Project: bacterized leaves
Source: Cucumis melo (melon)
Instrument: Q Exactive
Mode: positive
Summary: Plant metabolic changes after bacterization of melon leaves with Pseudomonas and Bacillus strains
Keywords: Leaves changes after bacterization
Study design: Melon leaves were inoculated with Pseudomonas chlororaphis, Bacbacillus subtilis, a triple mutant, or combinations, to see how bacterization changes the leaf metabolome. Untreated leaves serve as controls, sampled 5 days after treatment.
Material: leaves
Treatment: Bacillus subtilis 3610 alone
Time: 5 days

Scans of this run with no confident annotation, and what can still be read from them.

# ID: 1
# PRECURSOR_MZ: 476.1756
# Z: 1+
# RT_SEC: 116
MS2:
138.076(13) | 145.029(23) "C9H5O2+" | 163.039(93) "C9H7O3+" | 177.055(100) "C10H9O3+" | 181.049(8) "C9H9O4+"
307.082(7) | 325.092(6) "C15H17O8+"
Annotation: Ion formula probably C20H30NO12+. This scan alone may not settle the call.

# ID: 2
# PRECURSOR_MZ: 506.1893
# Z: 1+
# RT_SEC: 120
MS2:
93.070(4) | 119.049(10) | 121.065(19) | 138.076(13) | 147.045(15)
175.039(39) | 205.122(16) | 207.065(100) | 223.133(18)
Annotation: Low-mass fragments fit 121.065 C8H9O+. Tentative formulas, best first: C21H32NO13+ 0.44. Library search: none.

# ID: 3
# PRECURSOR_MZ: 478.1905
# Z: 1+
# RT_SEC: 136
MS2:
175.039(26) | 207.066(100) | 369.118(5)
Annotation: Tentative formulas, best first: C20H32NO12+ 0.12. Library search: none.

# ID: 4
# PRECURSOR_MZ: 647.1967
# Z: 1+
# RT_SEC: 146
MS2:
78.957(4) | 141.052(6) "C5H10NaO3+" | 143.068(5) "C5H12NaO3+" | 171.052(5) | 202.061(10) "C10H11NaO3+•"
271.042(6) "C9H12NaO8+" | 355.855(6) | 408.675(5) | 561.194(12) "C26H34NaO12+" | 603.207(79) "C28H36NaO13+"
647.196(100) "precursor"
Annotation: C29H36NaO15+; most likely C29H36O15 as [M+Na]+. No structure assigned.
Chance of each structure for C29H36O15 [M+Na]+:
  COc1cc(C=CCO)ccc1OC(CO)C(O)c1ccc(OC2OC(COC(=O)CC(=O)O)C(O)C(O)C2O)c(OC)c1 (in silico) 15%
  not listed 85%

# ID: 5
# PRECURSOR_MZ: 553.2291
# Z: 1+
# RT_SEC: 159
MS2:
151.039(100) "C8H7O3+" | 163.040(4) "C9H7O3+" | 169.050(18) "C8H9O4+" | 295.081(15) "C14H15O7+" | 553.228(10) "precursor"
Annotation: C27H37O12+; most likely C27H36O12 as [M+H]+. No structure assigned.

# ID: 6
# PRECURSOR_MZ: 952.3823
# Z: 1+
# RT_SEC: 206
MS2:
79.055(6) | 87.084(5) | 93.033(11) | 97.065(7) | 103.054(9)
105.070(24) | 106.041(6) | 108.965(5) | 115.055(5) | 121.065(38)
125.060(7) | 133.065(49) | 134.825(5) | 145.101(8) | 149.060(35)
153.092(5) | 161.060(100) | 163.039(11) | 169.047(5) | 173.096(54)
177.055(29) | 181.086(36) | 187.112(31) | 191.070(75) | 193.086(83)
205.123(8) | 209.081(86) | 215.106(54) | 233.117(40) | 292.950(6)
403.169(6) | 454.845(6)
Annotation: Low-mass fragments fit 145.101 C11H13+, 125.060 C7H9O2+, 121.065 C8H9O+, 115.055 C9H7+, 105.070 C8H9+, 103.054 C8H7+, 97.065 C6H9O+, 93.033 C6H5O+, 79.055 C6H7+. Formula: undetermined. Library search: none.

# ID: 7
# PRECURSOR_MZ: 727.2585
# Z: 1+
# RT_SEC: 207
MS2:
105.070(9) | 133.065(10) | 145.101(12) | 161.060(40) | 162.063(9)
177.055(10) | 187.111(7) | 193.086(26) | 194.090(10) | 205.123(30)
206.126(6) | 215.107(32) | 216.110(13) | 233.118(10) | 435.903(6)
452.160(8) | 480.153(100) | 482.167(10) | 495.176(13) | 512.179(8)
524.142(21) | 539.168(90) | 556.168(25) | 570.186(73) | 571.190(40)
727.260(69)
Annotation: Low-mass fragments fit 145.101 C11H13+, 105.070 C8H9+. Formula: undetermined. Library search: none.

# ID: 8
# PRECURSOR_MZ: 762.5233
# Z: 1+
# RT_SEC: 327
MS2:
79.055(10) "C6H7+" | 81.070(20) "C6H9+" | 83.086(15) "C6H11+" | 93.070(7) "C7H9+" | 95.086(18) "C7H11+"
97.101(10) "C7H13+" | 107.086(7) "C8H11+" | 109.101(9) "C8H13+" | 121.101(6) "C9H13+" | 137.060(10) "C8H9O2+"
184.073(34) | 185.077(7) | 277.180(12) "C17H25O3+" | 573.488(100) | 589.448(8) "C36H61O6+"
621.478(5)
Annotation: Ion formula probably C38H78NNaO10P+. This ion alone may not settle the call.

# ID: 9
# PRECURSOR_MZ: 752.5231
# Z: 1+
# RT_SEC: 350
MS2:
79.055(12) "C6H7+" | 81.070(21) "C6H9+" | 91.054(10) "C7H7+" | 93.070(28) "C7H9+" | 95.086(19) "C7H11+"
107.086(5) "C8H11+" | 109.101(6) "C8H13+" | 113.000(10) "CH6O4P+" | 119.086(12) "C9H11+" | 121.101(16) "C9H13+"
131.086(5) "C10H11+" | 135.117(13) "C10H15+" | 147.117(4) "C11H15+" | 159.117(5) "C12H15+" | 169.026(5) "C4H10O5P+"
261.223(10) "C18H29O+" | 335.258(6) "C21H35O3+" | 595.472(100)
Annotation: [M+NH4]+ of C42H71O8P; a weak lead is CCC=CCC=CCC=CCC=CCCCCC(=O)OC(COC(=O)CCCCCCCC=CCC=CCCCCCC)COP(=O)(O)OCC or something close to it.

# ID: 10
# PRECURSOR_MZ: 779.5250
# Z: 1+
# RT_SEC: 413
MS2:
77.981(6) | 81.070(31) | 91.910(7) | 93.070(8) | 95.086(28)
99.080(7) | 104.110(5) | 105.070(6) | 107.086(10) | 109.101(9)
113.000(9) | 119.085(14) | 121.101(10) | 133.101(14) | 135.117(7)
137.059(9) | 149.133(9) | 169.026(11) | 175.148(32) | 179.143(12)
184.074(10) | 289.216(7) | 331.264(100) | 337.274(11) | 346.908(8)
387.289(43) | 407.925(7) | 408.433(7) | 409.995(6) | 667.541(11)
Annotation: Low-mass fragments fit 149.133 C11H17+, 135.117 C10H15+, 133.101 C10H13+, 121.101 C9H13+, 119.085 C9H11+, 109.101 C8H13+, 107.086 C8H11+, 105.070 C8H9+, 99.080 C6H11O+, 95.086 C7H11+, 93.070 C7H9+, 81.070 C6H9+. Formula: undetermined. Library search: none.

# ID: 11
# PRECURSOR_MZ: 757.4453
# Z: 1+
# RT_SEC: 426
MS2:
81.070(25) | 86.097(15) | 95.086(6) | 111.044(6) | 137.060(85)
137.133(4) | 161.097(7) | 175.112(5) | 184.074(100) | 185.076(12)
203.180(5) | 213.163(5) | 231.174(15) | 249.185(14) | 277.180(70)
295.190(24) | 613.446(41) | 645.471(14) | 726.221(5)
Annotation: Low-mass fragments fit 111.044 C6H7O2+, 95.086 C7H11+, 86.097 C5H12N+, 81.070 C6H9+. Formula: undetermined. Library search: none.

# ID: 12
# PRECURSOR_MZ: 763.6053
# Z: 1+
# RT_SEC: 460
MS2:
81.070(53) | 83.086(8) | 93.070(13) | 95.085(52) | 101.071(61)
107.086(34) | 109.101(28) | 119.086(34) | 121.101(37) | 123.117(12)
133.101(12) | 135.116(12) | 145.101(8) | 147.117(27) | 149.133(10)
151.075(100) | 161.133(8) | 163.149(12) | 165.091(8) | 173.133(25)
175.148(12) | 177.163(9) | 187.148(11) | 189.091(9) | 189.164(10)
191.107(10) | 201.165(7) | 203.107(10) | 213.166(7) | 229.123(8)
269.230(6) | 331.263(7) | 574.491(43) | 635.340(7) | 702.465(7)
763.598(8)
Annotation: Low-mass fragments fit 173.133 C13H17+, 163.149 C12H19+, 161.133 C12H17+, 149.133 C11H17+, 147.117 C11H15+, 145.101 C11H13+, 135.116 C10H15+, 133.101 C10H13+, 123.117 C9H15+, 121.101 C9H13+, 119.086 C9H11+, 109.101 C8H13+, 107.086 C8H11+, 101.071 C4H9N2O+, 95.085 C7H11+, 93.070 C7H9+, 83.086 C6H11+, 81.070 C6H9+. Formula: undetermined. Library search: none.
